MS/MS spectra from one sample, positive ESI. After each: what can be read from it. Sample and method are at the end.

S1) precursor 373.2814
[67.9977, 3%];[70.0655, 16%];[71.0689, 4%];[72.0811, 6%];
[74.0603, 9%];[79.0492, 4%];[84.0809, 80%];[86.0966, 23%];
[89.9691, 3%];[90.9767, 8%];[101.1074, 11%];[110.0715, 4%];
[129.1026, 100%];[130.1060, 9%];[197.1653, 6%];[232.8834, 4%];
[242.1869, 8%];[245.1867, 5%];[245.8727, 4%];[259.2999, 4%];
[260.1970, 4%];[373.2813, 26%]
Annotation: Tentatively Lys-Ile-Leu, CCC(C)C(NC(=O)C(N)CCCCN)C(=O)NC(CC(C)C)C(=O)O or a related isomer (C18H36N4O4, [M+H]+). Class: Polypeptides. Elutes at 1.8 min.
Annotated peaks: 70.0655 C4H8N+; 72.0811 C4H10N+; 74.0603 C3H8NO+; 84.0809 C5H10N+; 86.0966 C5H12N+; 101.1074 C5H13N2+; 110.0715 C5H8N3+; 129.1026 C6H13N2O+; 197.1653 C11H21N2O+; 242.1869 C12H24N3O2+; 245.1867 C12H25N2O3+; 260.1970 C12H26N3O3+; 373.2813 precursor

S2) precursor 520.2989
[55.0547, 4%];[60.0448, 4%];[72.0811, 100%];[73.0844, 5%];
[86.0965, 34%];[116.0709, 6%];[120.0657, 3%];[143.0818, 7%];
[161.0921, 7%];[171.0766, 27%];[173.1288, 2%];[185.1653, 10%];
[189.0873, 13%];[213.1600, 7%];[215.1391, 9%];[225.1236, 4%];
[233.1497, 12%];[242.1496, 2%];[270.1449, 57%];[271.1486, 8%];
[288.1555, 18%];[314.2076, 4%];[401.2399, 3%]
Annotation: Tentatively Seryl-Threonyl-Valyl-Leucyl-Threonine, CC(C)CC(NC(=O)C(NC(=O)C(NC(=O)C(N)CO)C(C)O)C(C)C)C(=O)NC(C(=O)O)C(C)O or a related isomer (C22H41N5O9, [M+H]+). Class: Carboxylic acids and derivatives. Elutes at 1.9 min.
Annotated peaks: 72.0811 C4H10N+; 86.0965 C5H12N+; 116.0709 C5H10NO2+; 143.0818 C6H11N2O2+; 161.0921 C6H13N2O3+; 171.0766 C7H11N2O3+; 185.1653 C10H21N2O+; 189.0873 C7H13N2O4+; 213.1600 C11H21N2O2+; 215.1391 C10H19N2O3+; 225.1236 C11H17N2O3+; 233.1497 C10H21N2O4+; 270.1449 C12H20N3O4+; 288.1555 C12H22N3O5+
Ranked candidates for C22H41N5O9 [M+H]+: Seryl-Threonyl-Valyl-Leucyl-Threonine, CC(C)CC(NC(=O)C(NC(=O)C(NC(=O)C(N)CO)C(C)O)C(C)C)C(=O)NC(C(=O)O)C(C)O 0.52; not listed 0.48

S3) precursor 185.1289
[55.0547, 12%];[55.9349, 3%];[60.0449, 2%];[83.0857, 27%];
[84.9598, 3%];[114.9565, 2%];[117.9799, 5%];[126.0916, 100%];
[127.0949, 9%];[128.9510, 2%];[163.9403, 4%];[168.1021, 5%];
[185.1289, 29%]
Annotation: C9H17N2O2+; most likely C9H16N2O2 as [M+H]+. No structure assigned. Elutes at 1.9 min.
Annotated peaks: 55.0547 C4H7+; 83.0857 C6H11+; 126.0916 C7H12NO+ (C2H5NO lost); 168.1021 C9H14NO2+ (NH3 lost); 185.1289 precursor

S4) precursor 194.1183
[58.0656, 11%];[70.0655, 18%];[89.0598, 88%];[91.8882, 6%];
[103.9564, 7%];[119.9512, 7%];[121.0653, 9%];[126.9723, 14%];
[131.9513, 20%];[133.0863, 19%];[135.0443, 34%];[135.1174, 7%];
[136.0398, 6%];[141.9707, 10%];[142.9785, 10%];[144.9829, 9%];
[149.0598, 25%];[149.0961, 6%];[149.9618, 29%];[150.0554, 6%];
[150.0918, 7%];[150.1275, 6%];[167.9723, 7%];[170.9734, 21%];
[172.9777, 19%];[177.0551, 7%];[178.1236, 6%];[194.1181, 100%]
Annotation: Tentative composition C11H16NO2+. This scan alone may not settle the call. Elutes at 1.9 min.
Annotated peaks: 58.0656 C3H8N+; 70.0655 C4H8N+; 121.0653 C8H9O+ (C3H7NO lost); 135.0443 C8H7O2+ (C3H9N lost); 135.1174 C10H15+ (CHNO2 lost); 136.0398 C7H6NO2+ (C4H10 lost); 149.0598 C9H9O2+ (C2H7N lost); 149.0961 C10H13O+ (CH3NO lost); 150.0554 C8H8NO2+ (C3H8 lost); 150.0918 C9H12NO+ (C2H4O lost); 150.1275 C10H16N+ (CO2 lost); 194.1181 precursor

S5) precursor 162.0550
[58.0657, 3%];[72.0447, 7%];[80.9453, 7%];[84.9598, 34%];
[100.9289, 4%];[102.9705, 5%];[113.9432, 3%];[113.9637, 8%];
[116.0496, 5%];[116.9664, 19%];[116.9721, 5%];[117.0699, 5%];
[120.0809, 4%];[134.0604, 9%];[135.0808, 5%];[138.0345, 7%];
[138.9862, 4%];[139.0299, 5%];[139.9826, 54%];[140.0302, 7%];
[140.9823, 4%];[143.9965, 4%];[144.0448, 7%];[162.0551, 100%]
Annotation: Tentative composition C9H8NO2+. Much of the strong signal is not assigned to this ion. Elutes at 1.9 min.

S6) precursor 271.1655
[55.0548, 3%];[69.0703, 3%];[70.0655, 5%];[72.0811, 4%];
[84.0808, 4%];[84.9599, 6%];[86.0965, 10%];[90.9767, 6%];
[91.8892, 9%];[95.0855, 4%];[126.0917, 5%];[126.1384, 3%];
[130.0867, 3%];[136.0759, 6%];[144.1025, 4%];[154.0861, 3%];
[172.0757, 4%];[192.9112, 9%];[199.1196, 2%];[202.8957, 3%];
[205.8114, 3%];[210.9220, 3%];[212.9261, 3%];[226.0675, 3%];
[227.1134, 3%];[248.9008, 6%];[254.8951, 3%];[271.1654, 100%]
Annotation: Tentative composition C13H23N2O4+. This ion alone may not settle the call. Elutes at 1.9 min.

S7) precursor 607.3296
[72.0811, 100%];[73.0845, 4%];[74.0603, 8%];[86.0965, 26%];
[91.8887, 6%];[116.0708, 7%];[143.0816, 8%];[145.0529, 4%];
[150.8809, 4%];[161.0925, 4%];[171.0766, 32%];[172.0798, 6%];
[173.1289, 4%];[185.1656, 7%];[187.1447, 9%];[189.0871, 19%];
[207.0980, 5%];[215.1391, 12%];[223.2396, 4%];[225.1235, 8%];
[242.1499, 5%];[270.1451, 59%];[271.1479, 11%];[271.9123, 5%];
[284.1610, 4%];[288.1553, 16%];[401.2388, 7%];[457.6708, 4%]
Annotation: C25H47N6O11+; most likely C25H46N6O11 as [M+H]+. No structure assigned. Elutes at 1.9 min.
Annotated peaks: 72.0811 C4H10N+; 74.0603 C3H8NO+; 86.0965 C5H12N+; 116.0708 C5H10NO2+; 143.0816 C6H11N2O2+; 161.0925 C6H13N2O3+; 171.0766 C7H11N2O3+; 173.1289 C8H17N2O2+; 185.1656 C10H21N2O+; 187.1447 C9H19N2O2+; 189.0871 C7H13N2O4+; 207.0980 C7H15N2O5+; 215.1391 C10H19N2O3+; 225.1235 C11H17N2O3+; 242.1499 C11H20N3O3+; 270.1451 C12H20N3O4+; 284.1610 C13H22N3O4+; 288.1553 C12H22N3O5+; 401.2388 C17H37O10+

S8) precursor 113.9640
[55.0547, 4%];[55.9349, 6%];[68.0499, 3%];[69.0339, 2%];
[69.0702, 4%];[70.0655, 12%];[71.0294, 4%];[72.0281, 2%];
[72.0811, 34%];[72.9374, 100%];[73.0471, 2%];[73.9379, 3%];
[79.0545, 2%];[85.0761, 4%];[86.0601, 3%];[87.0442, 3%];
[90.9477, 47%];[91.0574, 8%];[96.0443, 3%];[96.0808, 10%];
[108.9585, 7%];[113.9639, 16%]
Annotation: Probably not a sample metabolite as such: iron adduct ion, FeC2H4NO+. Elutes at 2.0 min.

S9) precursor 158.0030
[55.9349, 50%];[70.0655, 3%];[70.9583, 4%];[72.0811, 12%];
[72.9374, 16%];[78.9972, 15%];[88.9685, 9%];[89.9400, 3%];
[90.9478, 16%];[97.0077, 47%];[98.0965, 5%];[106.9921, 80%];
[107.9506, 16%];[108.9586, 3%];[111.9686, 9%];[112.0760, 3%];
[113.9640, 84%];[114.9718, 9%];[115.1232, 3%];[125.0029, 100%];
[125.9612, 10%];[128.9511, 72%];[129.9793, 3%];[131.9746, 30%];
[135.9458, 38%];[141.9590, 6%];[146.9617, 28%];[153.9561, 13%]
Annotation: Probably not a sample metabolite as such: iron adduct ion, FeC5H10O2+. This scan alone may not settle the call. Elutes at 2.0 min.

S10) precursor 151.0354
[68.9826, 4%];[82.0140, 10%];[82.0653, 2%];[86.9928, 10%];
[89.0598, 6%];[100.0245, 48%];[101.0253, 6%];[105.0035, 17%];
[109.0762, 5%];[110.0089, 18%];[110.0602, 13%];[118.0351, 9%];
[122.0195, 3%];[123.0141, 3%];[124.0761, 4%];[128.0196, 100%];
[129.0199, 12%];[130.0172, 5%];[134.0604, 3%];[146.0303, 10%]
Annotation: Probably not a sample metabolite as such: magnesium adduct ion, MgC5H7N2O2+. Elutes at 2.0 min.

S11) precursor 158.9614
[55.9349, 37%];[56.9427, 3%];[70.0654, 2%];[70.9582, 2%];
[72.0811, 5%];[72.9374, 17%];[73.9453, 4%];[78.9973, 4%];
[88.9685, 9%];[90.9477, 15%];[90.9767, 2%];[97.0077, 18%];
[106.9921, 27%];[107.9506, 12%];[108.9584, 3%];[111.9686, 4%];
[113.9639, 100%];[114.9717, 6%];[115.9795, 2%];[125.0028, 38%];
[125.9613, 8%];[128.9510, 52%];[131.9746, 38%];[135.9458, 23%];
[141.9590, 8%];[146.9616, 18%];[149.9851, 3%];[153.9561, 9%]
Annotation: Reads as inorganic or metal-containing ion. Elutes at 2.0 min.

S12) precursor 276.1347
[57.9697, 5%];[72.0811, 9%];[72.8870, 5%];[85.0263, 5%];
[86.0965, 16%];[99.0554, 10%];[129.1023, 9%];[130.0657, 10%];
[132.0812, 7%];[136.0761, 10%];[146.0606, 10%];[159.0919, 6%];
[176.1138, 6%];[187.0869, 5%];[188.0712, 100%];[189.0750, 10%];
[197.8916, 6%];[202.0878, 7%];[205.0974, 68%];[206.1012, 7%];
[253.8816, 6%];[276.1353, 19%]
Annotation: [M+H]+ of C14H17N3O3; probably Alanyl-tryptophan, CC(N)C(=O)NC(Cc1c[nH]c2ccccc12)C(=O)O or a near isomer. Class: Carboxylic acids and derivatives. Elutes at 2.0 min.
Annotated peaks: 72.0811 C4H10N+; 86.0965 C5H12N+; 99.0554 C4H7N2O+; 129.1023 C6H13N2O+; 130.0657 C9H8N+; 132.0812 C9H10N+; 136.0761 C8H10NO+; 146.0606 C9H8NO+; 159.0919 C10H11N2+; 187.0869 C11H11N2O+ (C3H7NO2 lost); 188.0712 C11H10NO2+ (C3H8N2O lost); 205.0974 C11H13N2O2+ (C3H5NO lost); 276.1353 precursor
Ranked candidates for C14H17N3O3 [M+H]+: Alanyl-tryptophan, CC(N)C(=O)NC(Cc1c[nH]c2ccccc12)C(=O)O 0.72; not listed 0.28

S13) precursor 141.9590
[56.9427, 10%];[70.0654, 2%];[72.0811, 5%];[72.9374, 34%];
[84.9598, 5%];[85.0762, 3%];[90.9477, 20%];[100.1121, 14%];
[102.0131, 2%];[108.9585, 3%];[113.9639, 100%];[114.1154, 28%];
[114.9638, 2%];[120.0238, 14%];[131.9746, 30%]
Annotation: Reads as inorganic or metal-containing ion. Elutes at 2.0 min.

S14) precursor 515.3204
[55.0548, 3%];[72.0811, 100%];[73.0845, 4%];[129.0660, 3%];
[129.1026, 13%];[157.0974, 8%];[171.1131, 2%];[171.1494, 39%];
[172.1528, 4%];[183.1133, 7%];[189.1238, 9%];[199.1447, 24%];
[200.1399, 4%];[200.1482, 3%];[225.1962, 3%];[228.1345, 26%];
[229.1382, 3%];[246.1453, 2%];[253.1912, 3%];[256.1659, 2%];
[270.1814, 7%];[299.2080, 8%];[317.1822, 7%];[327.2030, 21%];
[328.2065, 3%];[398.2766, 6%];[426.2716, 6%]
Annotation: C23H43N6O7+; most likely C23H42N6O7 as [M+H]+. No structure assigned. Class: Carboxylic acids and derivatives. Elutes at 2.0 min.
Annotated peaks: 72.0811 C4H10N+; 129.1026 C6H13N2O+; 157.0974 C7H13N2O2+; 171.1494 C9H19N2O+; 183.1133 C9H15N2O2+; 189.1238 C8H17N2O3+; 199.1447 C10H19N2O2+; 200.1399 C9H18N3O2+; 228.1345 C10H18N3O3+; 270.1814 C13H24N3O3+; 299.2080 C14H27N4O3+; 317.1822 C13H25N4O5+; 327.2030 C15H27N4O4+; 398.2766 C19H36N5O4+; 426.2716 C20H36N5O5+ (C3H7NO2 lost)
Ranked candidates for C23H42N6O7 [M+H]+: CC(NC(=O)C(NC(=O)C(C)NC(=O)CNC(=O)C(NC(=O)C(N)C(C)C)C(C)C)C(C)C)C(=O)O (in silico) 0.13; not listed 0.87

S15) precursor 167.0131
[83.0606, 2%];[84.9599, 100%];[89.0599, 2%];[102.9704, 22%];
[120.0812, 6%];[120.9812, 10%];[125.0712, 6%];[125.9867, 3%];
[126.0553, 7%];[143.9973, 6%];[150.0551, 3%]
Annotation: Probably not a sample metabolite as such: calcium adduct ion, CaC5H7N2O2+. Elutes at 2.0 min.

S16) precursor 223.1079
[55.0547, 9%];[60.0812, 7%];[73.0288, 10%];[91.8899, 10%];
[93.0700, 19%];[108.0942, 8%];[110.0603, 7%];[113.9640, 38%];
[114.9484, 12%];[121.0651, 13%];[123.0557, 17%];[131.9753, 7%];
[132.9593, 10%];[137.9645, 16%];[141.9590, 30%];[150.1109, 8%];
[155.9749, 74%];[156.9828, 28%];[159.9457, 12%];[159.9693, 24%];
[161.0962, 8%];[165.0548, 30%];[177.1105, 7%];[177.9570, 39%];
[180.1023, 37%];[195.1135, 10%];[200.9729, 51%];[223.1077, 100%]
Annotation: The ion is C11H15N2O3+. This scan alone may not settle the call. Much of the strong signal is not assigned to this ion. Elutes at 2.1 min.

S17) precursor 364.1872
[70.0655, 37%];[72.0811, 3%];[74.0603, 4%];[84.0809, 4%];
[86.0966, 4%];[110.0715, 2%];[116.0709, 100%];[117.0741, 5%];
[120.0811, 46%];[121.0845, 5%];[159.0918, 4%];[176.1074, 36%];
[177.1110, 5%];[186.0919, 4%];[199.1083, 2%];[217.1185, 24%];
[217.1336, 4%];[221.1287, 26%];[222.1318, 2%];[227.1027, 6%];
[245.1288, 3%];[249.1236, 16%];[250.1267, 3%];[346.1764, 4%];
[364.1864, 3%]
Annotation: [M+H]+ of C18H25N3O5; probably Phe-Thr-Pro, CC(O)C(NC(=O)C(N)Cc1ccccc1)C(=O)N1CCCC1C(=O)O or a near isomer. Class: Carboxylic acids and derivatives. Elutes at 2.1 min.
Annotated peaks: 70.0655 C4H8N+; 116.0709 C5H10NO2+; 120.0811 C8H10N+; 176.1074 C11H14NO+; 186.0919 C12H12NO+; 217.1185 C9H17N2O4+; 221.1287 C12H17N2O2+; 227.1027 C10H15N2O4+; 249.1236 C13H17N2O3+; 364.1864 precursor
Ranked candidates for C18H25N3O5 [M+H]+: Phe-Thr-Pro, CC(O)C(NC(=O)C(N)Cc1ccccc1)C(=O)N1CCCC1C(=O)O 0.74; not listed 0.26

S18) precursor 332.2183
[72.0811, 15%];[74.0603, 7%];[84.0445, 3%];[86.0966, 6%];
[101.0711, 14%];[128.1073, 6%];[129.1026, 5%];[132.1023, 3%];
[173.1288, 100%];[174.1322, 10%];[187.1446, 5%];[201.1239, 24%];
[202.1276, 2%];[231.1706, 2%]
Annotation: C15H30N3O5+; most likely C15H29N3O5 as [M+H]+. No structure assigned. Elutes at 2.1 min.
Annotated peaks: 72.0811 C4H10N+; 74.0603 C3H8NO+; 86.0966 C5H12N+; 101.0711 C4H9N2O+; 128.1073 C7H14NO+; 129.1026 C6H13N2O+; 173.1288 C8H17N2O2+; 187.1446 C9H19N2O2+; 201.1239 C9H17N2O3+
Ranked candidates for C15H29N3O5 [M+H]+: Thr-Val-Leu, CC(C)CC(NC(=O)C(NC(=O)C(N)C(C)O)C(C)C)C(=O)O 0.20; Thr-Val-Ile, CCC(C)C(NC(=O)C(NC(=O)C(N)C(C)O)C(C)C)C(=O)O 0.14; not listed 0.66

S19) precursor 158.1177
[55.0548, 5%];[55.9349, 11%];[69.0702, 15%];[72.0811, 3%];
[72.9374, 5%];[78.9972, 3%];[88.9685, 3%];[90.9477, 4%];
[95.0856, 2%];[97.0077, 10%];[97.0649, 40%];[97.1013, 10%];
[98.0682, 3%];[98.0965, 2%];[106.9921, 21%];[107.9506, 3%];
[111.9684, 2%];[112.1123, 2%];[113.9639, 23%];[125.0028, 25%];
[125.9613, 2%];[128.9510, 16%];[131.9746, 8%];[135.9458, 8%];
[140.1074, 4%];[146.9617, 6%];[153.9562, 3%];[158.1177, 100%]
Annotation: The ion is C8H16NO2+. Elutes at 2.1 min.

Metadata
Species: Homo sapiens
Mass spectrometer: Q Exactive
Preparation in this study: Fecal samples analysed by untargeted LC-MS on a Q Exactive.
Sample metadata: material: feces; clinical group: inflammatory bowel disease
Study: IBD Stool Samples Metabolomics
